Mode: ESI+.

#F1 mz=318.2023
minor (up to 10%) | 60.0449 [C2H6NO+] 70.0655 [C4H8N+] 84.0810 [C5H10N+] 87.0554 [C3H7N2O+] 102.0916 [C5H12NO+] 110.0715 114.0915 [C6H12NO+] 120.0809 [C8H10N+] 129.1020 [C6H13N2O+] 130.0865 132.1022 [C6H14NO2+] 147.1129 160.1168 173.1288 [C8H17N2O2+] 277.1292
intermediate (10 to 30%) | 86.0965 [C5H12N+] 187.1078 [C8H15N2O3+]
dominant (over 30%) | 72.0811 [C4H10N+] 159.1130 [C7H15N2O2+]
Annotation: [M+H]+ of C14H27N3O5; a weak lead is Ser-Val-Leu, CC(C)CC(NC(=O)C(NC(=O)C(N)CO)C(C)C)C(=O)O or something close to it. Retention time: 2.0 min.
Structure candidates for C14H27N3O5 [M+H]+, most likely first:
Ser-Val-Ile, CCC(C)C(NC(=O)C(NC(=O)C(N)CO)C(C)C)C(=O)O 0.20
Ser-Val-Leu, CC(C)CC(NC(=O)C(NC(=O)C(N)CO)C(C)C)C(=O)O 0.15
Ser-Leu-Val, CC(C)CC(NC(=O)C(N)CO)C(=O)NC(C(=O)O)C(C)C 0.07
other 0.58

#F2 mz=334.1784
minor (up to 10%) | 69.0702 [C5H9+] 84.0446 [C4H6NO+] 101.0709 [C4H9N2O+] 112.0758 114.0662 [C4H8N3O+] 116.0707 [C5H10NO2+] 147.1131 [C6H15N2O2+] 188.1469 [C10H22NS+] 201.1236 [C9H17N2O3+] 202.1258 [C10H20NOS+]
intermediate (10 to 30%) | 56.0499 [C3H6N+] 74.0603 [C3H8NO+] 104.0532 [C4H10NS+] 110.0712 [C5H8N3+] 120.0808 [C8H10N+] 129.1026 [C6H13N2O+] 130.0861 [C6H12NO2+] 136.0757 [C8H10NO+] 157.1336 [C8H17N2O+] 173.1290 [C8H17N2O2+] 174.1322 187.1077 [C8H15N2O3+] 188.0707 334.1752
dominant (over 30%) | 70.0655 [C4H8N+] 72.0811 [C4H10N+] 84.0810 [C5H10N+] 86.0965 [C5H12N+]
Annotation: Likely formula C14H27N3O4S ([M+H]+, ion C14H28N3O4S+). A better scan would help confirm this. Retention time: 2.0 min.
Structure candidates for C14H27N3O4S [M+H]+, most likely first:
Ala-Ile-Met, CCC(C)C(NC(=O)C(C)N)C(=O)NC(CCSC)C(=O)O 0.29
Ala-Leu-Met, CSCCC(NC(=O)C(CC(C)C)NC(=O)C(C)N)C(=O)O 0.07
other 0.64

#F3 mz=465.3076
minor (up to 10%) | 74.0602 [C3H8NO+] 84.0446 [C4H6NO+] 102.0548 [C4H8NO2+] 104.0529 110.0712 [C5H8N3+] 120.0807 [C8H10N+] 136.0749 [C8H10NO+] 349.2155
intermediate (10 to 30%) | 70.0655 [C4H8N+] 72.0810 [C4H10N+] 84.0808 [C5H10N+] 129.1028 [C6H13N2O+] 171.1493 [C9H19N2O+] 201.1605 [C10H21N2O2+]
dominant (over 30%) | 86.0965 [C5H12N+] 100.0758 [C5H10NO+] 130.0863 [C6H12NO2+] 465.3077 [precursor]
Annotation: Likely formula C24H40N4O5 ([M+H]+, ion C24H41N4O5+). Retention time: 2.0 min.
Structure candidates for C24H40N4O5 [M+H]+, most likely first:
CC(=O)NCCCNCCCCN(CCCNC(=O)C(C)O)C(=O)CCc1ccc(O)cc1 (in silico) 0.11
other 0.89
